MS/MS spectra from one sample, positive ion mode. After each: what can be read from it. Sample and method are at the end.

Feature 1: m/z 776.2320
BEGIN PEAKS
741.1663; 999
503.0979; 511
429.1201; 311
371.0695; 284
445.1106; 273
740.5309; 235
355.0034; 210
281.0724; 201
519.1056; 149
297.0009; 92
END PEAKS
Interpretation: Reads as siloxane background ion. This scan alone may not settle the call. Estimated probability 0.93. RT 42.7 min.

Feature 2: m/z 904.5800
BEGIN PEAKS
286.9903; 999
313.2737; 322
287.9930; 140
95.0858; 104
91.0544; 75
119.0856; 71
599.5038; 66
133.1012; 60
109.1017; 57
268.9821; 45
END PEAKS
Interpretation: Fragments with one fitting formula: 133.1012 C10H13+, 119.0856 C9H11+, 109.1017 C8H13+, 95.0858 C7H11+, 91.0544 C7H7+. Formula: undetermined. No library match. RT 41.6 min.

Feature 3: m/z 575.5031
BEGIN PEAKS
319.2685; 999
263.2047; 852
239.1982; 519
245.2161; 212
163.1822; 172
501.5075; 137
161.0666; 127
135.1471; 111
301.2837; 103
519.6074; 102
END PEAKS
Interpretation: Tentative composition C37H67O4+. RT 42.6 min.

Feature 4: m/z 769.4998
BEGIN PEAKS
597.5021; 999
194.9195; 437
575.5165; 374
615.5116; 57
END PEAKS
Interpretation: Tentative composition C42H74O10P+. RT 43.4 min.
Annotated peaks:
- 597.5021 = C36H70O4P+

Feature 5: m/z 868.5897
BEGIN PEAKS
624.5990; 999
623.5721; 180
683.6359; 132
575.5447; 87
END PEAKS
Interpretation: Tentative composition C47H84N2O10P+. The selected precursor is its M+1 isotope peak. RT 42.5 min.

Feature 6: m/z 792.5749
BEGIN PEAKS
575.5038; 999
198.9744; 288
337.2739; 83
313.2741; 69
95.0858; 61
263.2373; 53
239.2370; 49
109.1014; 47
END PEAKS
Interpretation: Tentative composition C42H83NO10P+. Estimated probability 0.62. RT 43.3 min.
Annotated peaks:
- 575.5038 = C37H67O4+
- 337.2739 = C21H37O3+
- 313.2741 = C19H37O3+
- 263.2373 = C18H31O+
- 239.2370 = C16H31O+
- 109.1014 = C8H13+
- 95.0858 = C7H11+

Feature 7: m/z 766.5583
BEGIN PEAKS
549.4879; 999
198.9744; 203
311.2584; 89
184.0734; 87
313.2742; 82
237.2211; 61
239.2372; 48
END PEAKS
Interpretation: Tentative composition C40H81NO10P+. Estimated probability 0.54. RT 41.5 min.
Annotated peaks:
- 549.4879 = C35H65O4+
- 313.2742 = C19H37O3+
- 311.2584 = C19H35O3+
- 239.2372 = C16H31O+
- 237.2211 = C16H29O+
- 184.0734 = C5H15NO4P+

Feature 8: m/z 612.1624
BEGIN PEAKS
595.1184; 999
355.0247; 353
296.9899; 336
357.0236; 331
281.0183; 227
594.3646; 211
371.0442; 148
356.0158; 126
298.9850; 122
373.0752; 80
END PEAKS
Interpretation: Reads as siloxane background ion. This scan alone may not settle the call. Estimated probability 0.93. RT 42.8 min.

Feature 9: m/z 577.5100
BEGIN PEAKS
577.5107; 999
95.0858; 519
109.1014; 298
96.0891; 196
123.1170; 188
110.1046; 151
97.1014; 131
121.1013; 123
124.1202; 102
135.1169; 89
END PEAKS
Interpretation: Fragments with one fitting formula: 135.1169 C10H15+, 123.1170 C9H15+, 121.1013 C9H13+, 109.1014 C8H13+, 97.1014 C7H13+, 95.0858 C7H11+. Formula: undetermined. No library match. RT 42.3 min.

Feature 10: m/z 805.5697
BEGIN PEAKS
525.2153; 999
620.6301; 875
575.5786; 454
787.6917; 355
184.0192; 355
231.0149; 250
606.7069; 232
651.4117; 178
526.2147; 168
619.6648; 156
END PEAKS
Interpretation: Tentative composition C42H82N2O10P+. RT 42.4 min.

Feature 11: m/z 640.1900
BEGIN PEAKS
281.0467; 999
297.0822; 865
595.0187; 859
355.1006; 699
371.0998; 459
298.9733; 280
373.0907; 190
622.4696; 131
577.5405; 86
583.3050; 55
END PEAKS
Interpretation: Reads as siloxane background ion. This scan alone may not settle the call. Estimated probability 0.93. RT 42.6 min.

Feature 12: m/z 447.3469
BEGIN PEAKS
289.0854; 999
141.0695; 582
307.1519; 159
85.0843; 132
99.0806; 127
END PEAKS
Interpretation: Fragments with one fitting formula: 141.0695 C11H9+, 99.0806 C6H11O+. Formula: undetermined. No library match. RT 43.4 min.

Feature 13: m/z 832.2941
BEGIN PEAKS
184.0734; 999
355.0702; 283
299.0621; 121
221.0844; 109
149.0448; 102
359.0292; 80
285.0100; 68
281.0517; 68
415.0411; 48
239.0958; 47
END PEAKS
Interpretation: Reads as siloxane background ion. Estimated probability 0.95. RT 43.0 min.

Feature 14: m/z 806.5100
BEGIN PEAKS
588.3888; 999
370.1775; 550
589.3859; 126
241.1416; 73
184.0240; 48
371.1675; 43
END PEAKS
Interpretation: C48H69N3NaO6+; most likely C48H69N3O6 as [M+Na]+. No structure assigned. Class: Benzene and substituted derivatives. This scan alone may not settle the call. Estimated probability 0.75. RT 41.5 min.
Chance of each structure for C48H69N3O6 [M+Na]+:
- Irganox 3114, CC(C)(C)c1cc(Cn2c(=O)n(Cc3cc(C(C)(C)C)c(O)c(C(C)(C)C)c3)c(=O)n(Cc3cc(C(C)(C)C)c(O)c(C(C)(C)C)c3)c2=O)cc(C(C)(C)C)c1O: 30%
- none of these: 70%
Annotated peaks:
- 588.3888 = C35H53N2NaO4+•
- 241.1416 = C11H22NaO4+
- 184.0240 = C7H6NO5+

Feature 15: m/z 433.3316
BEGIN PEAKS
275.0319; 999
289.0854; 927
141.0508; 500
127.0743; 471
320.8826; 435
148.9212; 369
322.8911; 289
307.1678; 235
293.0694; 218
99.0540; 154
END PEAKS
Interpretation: Tentative composition C27H45O4+. This scan alone may not settle the call. Some main peaks are unassigned, so the spectrum may be mixed. RT 43.0 min.

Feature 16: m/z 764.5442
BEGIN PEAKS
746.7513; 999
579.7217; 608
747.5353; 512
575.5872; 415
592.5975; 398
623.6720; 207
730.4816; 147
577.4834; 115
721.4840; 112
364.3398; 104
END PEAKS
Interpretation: Tentative composition C40H79NO10P+. This scan alone may not settle the call. Some main peaks are unassigned, so the spectrum may be mixed. RT 43.0 min.

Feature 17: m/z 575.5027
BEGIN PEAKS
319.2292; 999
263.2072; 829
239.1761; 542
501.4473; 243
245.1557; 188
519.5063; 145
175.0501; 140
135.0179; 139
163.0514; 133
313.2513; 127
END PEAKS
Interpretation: Composition C37H67O4+; not identified further. This scan alone may not settle the call. RT 43.7 min.

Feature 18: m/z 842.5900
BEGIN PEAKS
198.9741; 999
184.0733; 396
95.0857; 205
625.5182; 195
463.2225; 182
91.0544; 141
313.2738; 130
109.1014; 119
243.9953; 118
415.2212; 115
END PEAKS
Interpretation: Tentatively the lipid PC 38:4;O2 (C46H84NO10P, [M+H]+). This spectrum alone may not be enough to confirm it. Estimated probability 0.57. RT 43.4 min.
Annotated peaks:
- 313.2738 = C19H37O3+
- 184.0733 = C5H15NO4P+
- 109.1014 = C8H13+
- 95.0857 = C7H11+
- 91.0544 = C7H7+

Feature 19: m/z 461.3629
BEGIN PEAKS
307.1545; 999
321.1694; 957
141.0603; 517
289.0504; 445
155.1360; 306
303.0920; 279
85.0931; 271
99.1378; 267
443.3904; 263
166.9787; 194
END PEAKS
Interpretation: Tentative composition C29H49O4+. This scan alone may not settle the call. Some main peaks are unassigned, so the spectrum may be mixed. RT 43.7 min.

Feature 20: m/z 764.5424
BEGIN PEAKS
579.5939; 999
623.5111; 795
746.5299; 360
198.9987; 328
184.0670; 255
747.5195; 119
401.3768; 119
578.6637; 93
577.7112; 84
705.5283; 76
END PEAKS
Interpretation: Tentative composition C40H79NO10P+. RT 42.0 min.

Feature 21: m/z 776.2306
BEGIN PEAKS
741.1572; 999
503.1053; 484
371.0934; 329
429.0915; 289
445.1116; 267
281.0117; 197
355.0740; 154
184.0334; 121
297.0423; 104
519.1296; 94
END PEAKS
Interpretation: Reads as siloxane background ion. This scan alone may not settle the call. Estimated probability 0.91. RT 43.8 min.

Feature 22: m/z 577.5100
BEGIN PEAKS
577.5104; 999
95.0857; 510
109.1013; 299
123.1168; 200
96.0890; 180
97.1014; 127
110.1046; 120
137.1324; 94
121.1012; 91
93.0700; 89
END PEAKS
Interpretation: Fragments with one fitting formula: 137.1324 C10H17+, 123.1168 C9H15+, 121.1012 C9H13+, 109.1013 C8H13+, 97.1014 C7H13+, 95.0857 C7H11+, 93.0700 C7H9+. Formula: undetermined. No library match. RT 43.3 min.

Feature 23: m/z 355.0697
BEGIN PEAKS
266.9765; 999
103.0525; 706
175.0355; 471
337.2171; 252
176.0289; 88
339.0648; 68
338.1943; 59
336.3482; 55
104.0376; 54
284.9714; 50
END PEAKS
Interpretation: Reads as siloxane background ion. This scan alone may not settle the call. Estimated probability 0.93. RT 43.2 min.

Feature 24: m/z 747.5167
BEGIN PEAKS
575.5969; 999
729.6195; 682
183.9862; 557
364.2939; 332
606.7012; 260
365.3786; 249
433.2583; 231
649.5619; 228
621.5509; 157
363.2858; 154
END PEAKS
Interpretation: Tentative composition C40H76O10P+. This scan alone may not settle the call. RT 43.3 min.

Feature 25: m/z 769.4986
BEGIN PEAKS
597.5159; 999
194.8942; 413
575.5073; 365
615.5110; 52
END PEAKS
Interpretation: C40H75NaO10P+; most likely C40H75O10P as [M+Na]+. No structure assigned. Class: Glycerophospholipids. This scan alone may not settle the call. Estimated probability 0.90. RT 42.3 min.

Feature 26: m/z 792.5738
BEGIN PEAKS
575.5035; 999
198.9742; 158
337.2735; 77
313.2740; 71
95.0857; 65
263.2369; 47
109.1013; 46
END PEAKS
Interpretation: Tentative composition C42H83NO10P+. RT 42.2 min.
Annotated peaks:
- 575.5035 = C37H67O4+
- 337.2735 = C21H37O3+
- 313.2740 = C19H37O3+
- 263.2369 = C18H31O+
- 109.1013 = C8H13+
- 95.0857 = C7H11+

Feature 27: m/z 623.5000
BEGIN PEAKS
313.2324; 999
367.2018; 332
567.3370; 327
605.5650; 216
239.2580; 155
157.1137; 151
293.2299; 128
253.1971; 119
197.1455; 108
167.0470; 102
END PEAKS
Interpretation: Composition C41H67O4+; not identified further. This scan alone may not settle the call. Some main peaks are unassigned, so the spectrum may be mixed. RT 41.8 min.

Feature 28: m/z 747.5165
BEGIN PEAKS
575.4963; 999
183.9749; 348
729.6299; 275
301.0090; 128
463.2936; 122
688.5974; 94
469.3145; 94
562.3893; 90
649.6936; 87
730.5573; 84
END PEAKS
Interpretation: C40H76O10P+; most likely C40H75O10P as [M+H]+. No structure assigned. Class: Glycerophospholipids. Estimated probability 0.80. RT 42.3 min.
Annotated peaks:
- 469.3145 = C26H45O7+

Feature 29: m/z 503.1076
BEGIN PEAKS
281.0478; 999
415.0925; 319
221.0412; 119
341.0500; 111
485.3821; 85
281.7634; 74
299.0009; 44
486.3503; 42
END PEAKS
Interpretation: Reads as siloxane background ion. This scan alone may not settle the call. Estimated probability 0.93. RT 43.3 min.

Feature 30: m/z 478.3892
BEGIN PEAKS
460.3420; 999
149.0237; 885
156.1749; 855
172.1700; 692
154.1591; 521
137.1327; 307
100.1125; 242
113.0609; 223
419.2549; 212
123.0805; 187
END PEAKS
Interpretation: Tentative composition C29H52NO4+. This scan alone may not settle the call. Estimated probability 0.71. RT 43.4 min.
Annotated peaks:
- 172.1700 = C10H22NO+
- 156.1749 = C10H22N+
- 154.1591 = C10H20N+
- 149.0237 = C8H5O3+
- 137.1327 = C10H17+
- 123.0805 = C8H11O+
- 100.1125 = C6H14N+

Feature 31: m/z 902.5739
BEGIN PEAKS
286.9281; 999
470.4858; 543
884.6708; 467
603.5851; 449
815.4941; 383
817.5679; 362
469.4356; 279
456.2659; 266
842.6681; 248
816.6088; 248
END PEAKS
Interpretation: Tentative composition C47H85NO13P+. RT 41.9 min.

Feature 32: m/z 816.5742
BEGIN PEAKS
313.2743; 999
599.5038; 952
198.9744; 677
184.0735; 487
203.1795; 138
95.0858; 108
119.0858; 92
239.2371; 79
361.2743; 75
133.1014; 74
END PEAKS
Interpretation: Fragments with one fitting formula: 133.1014 C10H13+, 119.0858 C9H11+, 95.0858 C7H11+. Formula: undetermined. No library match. RT 41.9 min.

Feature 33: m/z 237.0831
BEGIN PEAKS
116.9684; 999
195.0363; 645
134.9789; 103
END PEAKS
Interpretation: Likely calcium adduct ion: CaC8H21O3S+. Estimated probability 0.93. RT 42.8 min.

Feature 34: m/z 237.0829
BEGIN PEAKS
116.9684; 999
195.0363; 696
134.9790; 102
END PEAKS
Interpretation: Likely calcium adduct ion: CaC8H21O3S+. Estimated probability 0.93. RT 41.7 min.

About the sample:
Source: Mus musculus
Instrument: LTQ Orbitrap Velos
Study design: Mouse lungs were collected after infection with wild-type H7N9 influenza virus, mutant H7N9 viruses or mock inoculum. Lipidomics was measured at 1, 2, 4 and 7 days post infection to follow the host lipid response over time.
Time: 2 days
Material: lung
Method: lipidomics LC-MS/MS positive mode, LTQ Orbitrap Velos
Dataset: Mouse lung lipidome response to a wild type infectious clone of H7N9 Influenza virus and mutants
